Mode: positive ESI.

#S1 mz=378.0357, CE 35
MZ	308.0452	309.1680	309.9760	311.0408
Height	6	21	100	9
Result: Reads as inorganic or metal-containing ion. This scan alone may not settle the call. Elutes at 49.9 min.

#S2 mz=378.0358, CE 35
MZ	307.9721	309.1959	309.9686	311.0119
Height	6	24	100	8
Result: Reads as inorganic or metal-containing ion. This scan alone may not settle the call. Elutes at 50.1 min.

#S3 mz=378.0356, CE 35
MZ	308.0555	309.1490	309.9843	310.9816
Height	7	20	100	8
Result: Reads as inorganic or metal-containing ion. Elutes at 50.1 min.

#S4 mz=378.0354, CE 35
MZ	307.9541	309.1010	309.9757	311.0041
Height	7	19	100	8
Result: Reads as inorganic or metal-containing ion. Elutes at 49.9 min.

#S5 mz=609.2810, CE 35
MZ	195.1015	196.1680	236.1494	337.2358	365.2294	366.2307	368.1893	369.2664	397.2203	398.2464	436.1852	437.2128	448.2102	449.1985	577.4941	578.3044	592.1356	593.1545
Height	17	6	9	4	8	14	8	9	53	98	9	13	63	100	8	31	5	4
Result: [M+H]+ of C33H40N2O9; best candidate, uncertain: Reserpine, COC(=O)C1C2CC3c4[nH]c5cc(OC)ccc5c4CCN3CC2CC(OC(=O)c2cc(OC)c(OC)c(OC)c2)C1OC. This scan alone may not settle the call. Elutes at 50.3 min.
Assigned peaks: 448.2102 C27H30NO5+; 398.2464 C28H32NO+; 368.1893 C15H30NO9+; 236.1494 C10H22NO5+; 196.1680 C12H22NO+; 195.1015 C11H15O3+
Chance of each structure for C33H40N2O9 [M+H]+: 0.52 Reserpine, COC(=O)C1C2CC3c4[nH]c5cc(OC)ccc5c4CCN3CC2CC(OC(=O)c2cc(OC)c(OC)c(OC)c2)C1OC; 0.05 Methoserpidine, COC(=O)C1C2CC3c4[nH]c5ccc(OC)cc5c4CCN3CC2CC(OC(=O)c2cc(OC)c(OC)c(OC)c2)C1OC; 0.43 none of these

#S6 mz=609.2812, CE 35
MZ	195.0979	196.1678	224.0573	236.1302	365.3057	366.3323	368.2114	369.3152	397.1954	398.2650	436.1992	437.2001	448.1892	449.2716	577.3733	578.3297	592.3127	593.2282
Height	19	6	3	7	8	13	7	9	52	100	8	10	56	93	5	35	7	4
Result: Ion formula probably C33H41N2O9+. This scan alone may not settle the call. Elutes at 50.1 min.
Assigned peaks: 448.1892 C30H26NO3+; 437.2001 C26H29O6+; 196.1678 C12H22NO+; 195.0979 C6H15N2O5+

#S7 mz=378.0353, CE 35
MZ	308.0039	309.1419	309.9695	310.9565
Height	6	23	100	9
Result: Reads as inorganic or metal-containing ion. This scan alone may not settle the call. Elutes at 50.0 min.

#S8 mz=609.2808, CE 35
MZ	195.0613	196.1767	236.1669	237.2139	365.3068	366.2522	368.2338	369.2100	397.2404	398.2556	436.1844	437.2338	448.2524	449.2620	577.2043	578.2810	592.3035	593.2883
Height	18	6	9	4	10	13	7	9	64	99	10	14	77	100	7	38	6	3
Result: Ion formula probably C33H41N2O9+. This scan alone may not settle the call. Elutes at 50.0 min.

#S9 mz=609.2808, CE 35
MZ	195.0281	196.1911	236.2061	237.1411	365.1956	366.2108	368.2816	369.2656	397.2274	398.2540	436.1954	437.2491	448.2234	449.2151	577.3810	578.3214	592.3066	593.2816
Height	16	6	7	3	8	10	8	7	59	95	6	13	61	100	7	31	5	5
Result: [M+H]+ of C33H40N2O9; best candidate, uncertain: Reserpine, COC(=O)C1C2CC3c4[nH]c5cc(OC)ccc5c4CCN3CC2CC(OC(=O)c2cc(OC)c(OC)c(OC)c2)C1OC. This scan alone may not settle the call. Elutes at 50.3 min.
Assigned peaks: 436.1954 C22H30NO8+; 397.2274 C27H29N2O+; 366.2108 C16H32NO8+; 365.1956 C20H29O6+; 195.0281 C9H7O5+
Chance of each structure for C33H40N2O9 [M+H]+: 0.52 Reserpine, COC(=O)C1C2CC3c4[nH]c5cc(OC)ccc5c4CCN3CC2CC(OC(=O)c2cc(OC)c(OC)c(OC)c2)C1OC; 0.15 Methoserpidine, COC(=O)C1C2CC3c4[nH]c5ccc(OC)cc5c4CCN3CC2CC(OC(=O)c2cc(OC)c(OC)c(OC)c2)C1OC; 0.04 COC(=O)C1=C(OC)C(OC(=O)c2cc(OC)c(OC)c(OC)c2)CC2CN3CCC4c5ccc(OC)cc5NC4C3CC12; 0.29 none of these

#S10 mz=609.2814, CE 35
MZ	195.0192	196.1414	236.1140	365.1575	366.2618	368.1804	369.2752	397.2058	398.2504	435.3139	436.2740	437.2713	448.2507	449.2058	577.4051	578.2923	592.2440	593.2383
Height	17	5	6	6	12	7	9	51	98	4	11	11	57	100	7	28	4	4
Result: [M+H]+ of C33H40N2O9; best candidate, uncertain: Reserpine, COC(=O)C1C2CC3c4[nH]c5cc(OC)ccc5c4CCN3CC2CC(OC(=O)c2cc(OC)c(OC)c(OC)c2)C1OC. This scan alone may not settle the call. Elutes at 49.9 min.
Assigned peaks: 449.2058 C26H29N2O5+; 236.1140 C9H18NO6+
Chance of each structure for C33H40N2O9 [M+H]+: 0.58 Reserpine, COC(=O)C1C2CC3c4[nH]c5cc(OC)ccc5c4CCN3CC2CC(OC(=O)c2cc(OC)c(OC)c(OC)c2)C1OC; 0.04 Methoserpidine, COC(=O)C1C2CC3c4[nH]c5ccc(OC)cc5c4CCN3CC2CC(OC(=O)c2cc(OC)c(OC)c(OC)c2)C1OC; 0.38 none of these

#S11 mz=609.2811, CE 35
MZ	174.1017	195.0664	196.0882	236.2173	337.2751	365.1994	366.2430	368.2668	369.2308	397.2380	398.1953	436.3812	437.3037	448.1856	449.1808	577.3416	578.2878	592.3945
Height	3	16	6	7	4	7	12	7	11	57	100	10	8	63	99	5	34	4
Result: [M+H]+ of C33H40N2O9; best candidate, uncertain: Reserpine, COC(=O)C1C2CC3c4[nH]c5cc(OC)ccc5c4CCN3CC2CC(OC(=O)c2cc(OC)c(OC)c(OC)c2)C1OC. This scan alone may not settle the call. Elutes at 50.0 min.
Assigned peaks: 449.1808 C23H29O9+; 398.1953 C23H28NO5+; 397.2380 C25H33O4+; 366.2430 C24H32NO2+; 195.0664 C10H11O4+
Chance of each structure for C33H40N2O9 [M+H]+: 0.58 Reserpine, COC(=O)C1C2CC3c4[nH]c5cc(OC)ccc5c4CCN3CC2CC(OC(=O)c2cc(OC)c(OC)c(OC)c2)C1OC; 0.04 Methoserpidine, COC(=O)C1C2CC3c4[nH]c5ccc(OC)cc5c4CCN3CC2CC(OC(=O)c2cc(OC)c(OC)c(OC)c2)C1OC; 0.38 none of these

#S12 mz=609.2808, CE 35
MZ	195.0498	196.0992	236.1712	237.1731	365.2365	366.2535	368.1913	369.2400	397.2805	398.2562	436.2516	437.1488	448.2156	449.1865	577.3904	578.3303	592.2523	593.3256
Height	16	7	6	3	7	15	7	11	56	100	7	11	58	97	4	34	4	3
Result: [M+H]+ of C33H40N2O9; best candidate, uncertain: Reserpine, COC(=O)C1C2CC3c4[nH]c5cc(OC)ccc5c4CCN3CC2CC(OC(=O)c2cc(OC)c(OC)c(OC)c2)C1OC. This scan alone may not settle the call. Elutes at 50.2 min.
Assigned peaks: 368.1913 C15H30NO9+; 195.0498 C6H11O7+
Chance of each structure for C33H40N2O9 [M+H]+: 0.52 Reserpine, COC(=O)C1C2CC3c4[nH]c5cc(OC)ccc5c4CCN3CC2CC(OC(=O)c2cc(OC)c(OC)c(OC)c2)C1OC; 0.05 Methoserpidine, COC(=O)C1C2CC3c4[nH]c5ccc(OC)cc5c4CCN3CC2CC(OC(=O)c2cc(OC)c(OC)c(OC)c2)C1OC; 0.43 none of these

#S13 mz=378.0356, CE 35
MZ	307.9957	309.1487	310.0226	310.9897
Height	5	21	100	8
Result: Reads as inorganic or metal-containing ion. This scan alone may not settle the call. Elutes at 50.2 min.

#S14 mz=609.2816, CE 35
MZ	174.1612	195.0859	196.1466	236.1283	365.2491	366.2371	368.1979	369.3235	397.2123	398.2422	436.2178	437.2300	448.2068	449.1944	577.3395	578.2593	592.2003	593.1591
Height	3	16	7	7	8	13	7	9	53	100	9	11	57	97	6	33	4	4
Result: [M+H]+ of C33H40N2O9; best candidate, uncertain: Reserpine, COC(=O)C1C2CC3c4[nH]c5cc(OC)ccc5c4CCN3CC2CC(OC(=O)c2cc(OC)c(OC)c(OC)c2)C1OC. This scan alone may not settle the call. Elutes at 50.2 min.
Assigned peaks: 365.2491 C25H33O2+; 236.1283 C13H18NO3+; 195.0859 C7H15O6+
Chance of each structure for C33H40N2O9 [M+H]+: 0.52 Reserpine, COC(=O)C1C2CC3c4[nH]c5cc(OC)ccc5c4CCN3CC2CC(OC(=O)c2cc(OC)c(OC)c(OC)c2)C1OC; 0.05 Methoserpidine, COC(=O)C1C2CC3c4[nH]c5ccc(OC)cc5c4CCN3CC2CC(OC(=O)c2cc(OC)c(OC)c(OC)c2)C1OC; 0.43 none of these

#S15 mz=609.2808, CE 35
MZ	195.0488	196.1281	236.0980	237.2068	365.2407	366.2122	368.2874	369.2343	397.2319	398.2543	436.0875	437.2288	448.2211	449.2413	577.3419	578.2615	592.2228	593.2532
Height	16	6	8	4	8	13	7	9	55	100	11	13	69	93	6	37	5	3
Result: Ion formula probably C33H41N2O9+. This scan alone may not settle the call. Elutes at 50.1 min.
Assigned peaks: 449.2413 C27H33N2O4+; 397.2319 C20H33N2O6+; 369.2343 C26H29N2+; 366.2122 C16H32NO8+; 195.0488 C6H11O7+

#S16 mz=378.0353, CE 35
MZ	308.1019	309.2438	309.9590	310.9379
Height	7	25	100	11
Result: Reads as inorganic or metal-containing ion. Elutes at 50.3 min.

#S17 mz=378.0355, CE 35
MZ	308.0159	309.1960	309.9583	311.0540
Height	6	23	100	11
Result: Reads as inorganic or metal-containing ion. This scan alone may not settle the call. Elutes at 50.1 min.

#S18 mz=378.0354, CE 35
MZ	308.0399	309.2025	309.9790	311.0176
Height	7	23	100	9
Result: Reads as inorganic or metal-containing ion. This scan alone may not settle the call. Elutes at 50.0 min.

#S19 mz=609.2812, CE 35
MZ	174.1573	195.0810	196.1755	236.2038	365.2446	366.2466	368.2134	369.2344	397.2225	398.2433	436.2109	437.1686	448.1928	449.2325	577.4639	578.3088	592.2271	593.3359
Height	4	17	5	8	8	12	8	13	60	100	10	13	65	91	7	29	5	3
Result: [M+H]+ of C33H40N2O9; best candidate, uncertain: Reserpine, COC(=O)C1C2CC3c4[nH]c5cc(OC)ccc5c4CCN3CC2CC(OC(=O)c2cc(OC)c(OC)c(OC)c2)C1OC. This scan alone may not settle the call. Elutes at 50.2 min.
Assigned peaks: 437.1686 C24H25N2O6+; 436.2109 C26H30NO5+; 397.2225 C21H33O7+; 369.2344 C26H29N2+; 195.0810 C14H11O+
Chance of each structure for C33H40N2O9 [M+H]+: 0.58 Reserpine, COC(=O)C1C2CC3c4[nH]c5cc(OC)ccc5c4CCN3CC2CC(OC(=O)c2cc(OC)c(OC)c(OC)c2)C1OC; 0.17 Methoserpidine, COC(=O)C1C2CC3c4[nH]c5ccc(OC)cc5c4CCN3CC2CC(OC(=O)c2cc(OC)c(OC)c(OC)c2)C1OC; 0.25 none of these

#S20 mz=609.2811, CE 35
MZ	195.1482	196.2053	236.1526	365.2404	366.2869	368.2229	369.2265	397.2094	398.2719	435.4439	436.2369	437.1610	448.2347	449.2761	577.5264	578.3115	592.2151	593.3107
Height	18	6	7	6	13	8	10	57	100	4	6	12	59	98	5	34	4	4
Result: [M+H]+ of C33H40N2O9; best candidate, uncertain: Reserpine, COC(=O)C1C2CC3c4[nH]c5cc(OC)ccc5c4CCN3CC2CC(OC(=O)c2cc(OC)c(OC)c(OC)c2)C1OC. This scan alone may not settle the call. Elutes at 50.1 min.
Assigned peaks: 448.2347 C24H34NO7+; 437.1610 C25H25O7+; 368.2229 C23H30NO3+; 196.2053 C13H26N+; 195.1482 C11H19N2O+
Chance of each structure for C33H40N2O9 [M+H]+: 0.52 Reserpine, COC(=O)C1C2CC3c4[nH]c5cc(OC)ccc5c4CCN3CC2CC(OC(=O)c2cc(OC)c(OC)c(OC)c2)C1OC; 0.05 Methoserpidine, COC(=O)C1C2CC3c4[nH]c5ccc(OC)cc5c4CCN3CC2CC(OC(=O)c2cc(OC)c(OC)c(OC)c2)C1OC; 0.43 none of these

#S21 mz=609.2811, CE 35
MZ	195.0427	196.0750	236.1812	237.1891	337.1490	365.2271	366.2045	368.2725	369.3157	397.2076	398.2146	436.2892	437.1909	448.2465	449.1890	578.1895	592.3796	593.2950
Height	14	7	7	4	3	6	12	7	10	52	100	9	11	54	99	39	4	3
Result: [M+H]+ of C33H40N2O9; best candidate, uncertain: Reserpine, COC(=O)C1C2CC3c4[nH]c5cc(OC)ccc5c4CCN3CC2CC(OC(=O)c2cc(OC)c(OC)c(OC)c2)C1OC. This scan alone may not settle the call. Elutes at 50.0 min.
Assigned peaks: 449.1890 C22H29N2O8+; 448.2465 C28H34NO4+; 437.1909 C21H29N2O8+; 366.2045 C23H28NO3+; 196.0750 C13H10NO+; 195.0427 C13H7O2+
Chance of each structure for C33H40N2O9 [M+H]+: 0.58 Reserpine, COC(=O)C1C2CC3c4[nH]c5cc(OC)ccc5c4CCN3CC2CC(OC(=O)c2cc(OC)c(OC)c(OC)c2)C1OC; 0.04 Methoserpidine, COC(=O)C1C2CC3c4[nH]c5ccc(OC)cc5c4CCN3CC2CC(OC(=O)c2cc(OC)c(OC)c(OC)c2)C1OC; 0.38 none of these

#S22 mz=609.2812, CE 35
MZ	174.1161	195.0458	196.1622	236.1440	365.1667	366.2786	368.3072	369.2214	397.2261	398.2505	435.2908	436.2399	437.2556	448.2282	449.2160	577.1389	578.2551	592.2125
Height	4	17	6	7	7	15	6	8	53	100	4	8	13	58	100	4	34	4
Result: [M+H]+ of C33H40N2O9; best candidate, uncertain: Reserpine, COC(=O)C1C2CC3c4[nH]c5cc(OC)ccc5c4CCN3CC2CC(OC(=O)c2cc(OC)c(OC)c(OC)c2)C1OC. This scan alone may not settle the call. Elutes at 50.2 min.
Assigned peaks: 449.2160 C24H33O8+; 448.2282 C31H30NO2+; 435.2908 C29H39O3+; 397.2261 C27H29N2O+; 366.2786 C25H36NO+; 236.1440 C17H18N+; 195.0458 C13H7O2+
Chance of each structure for C33H40N2O9 [M+H]+: 0.52 Reserpine, COC(=O)C1C2CC3c4[nH]c5cc(OC)ccc5c4CCN3CC2CC(OC(=O)c2cc(OC)c(OC)c(OC)c2)C1OC; 0.16 Methoserpidine, COC(=O)C1C2CC3c4[nH]c5ccc(OC)cc5c4CCN3CC2CC(OC(=O)c2cc(OC)c(OC)c(OC)c2)C1OC; 0.32 none of these

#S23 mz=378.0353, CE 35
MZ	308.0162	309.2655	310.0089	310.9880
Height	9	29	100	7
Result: Reads as inorganic or metal-containing ion. This scan alone may not settle the call. Elutes at 50.2 min.

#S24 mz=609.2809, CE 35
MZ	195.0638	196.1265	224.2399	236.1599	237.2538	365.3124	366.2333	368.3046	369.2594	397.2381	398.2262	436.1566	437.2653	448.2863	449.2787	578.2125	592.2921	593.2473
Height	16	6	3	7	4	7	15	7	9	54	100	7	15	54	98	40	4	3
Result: Ion formula probably C33H41N2O9+. This scan alone may not settle the call. Elutes at 49.9 min.
Assigned peaks: 449.2787 C28H37N2O3+; 448.2863 C29H38NO3+; 436.1566 C21H26NO9+; 397.2381 C25H33O4+; 195.0638 C10H11O4+

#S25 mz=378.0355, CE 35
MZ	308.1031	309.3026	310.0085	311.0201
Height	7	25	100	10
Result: Reads as inorganic or metal-containing ion. This scan alone may not settle the call. Elutes at 50.3 min.

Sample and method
Listed for the study as a whole: Jatropha curcas, blank sample
MS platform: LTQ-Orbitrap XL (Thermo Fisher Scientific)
This injection: dev stage: stage 3; isolate: KDRI2022_SE15_JC0003; organism: Jatropha curcas; tissue: fruit
Study: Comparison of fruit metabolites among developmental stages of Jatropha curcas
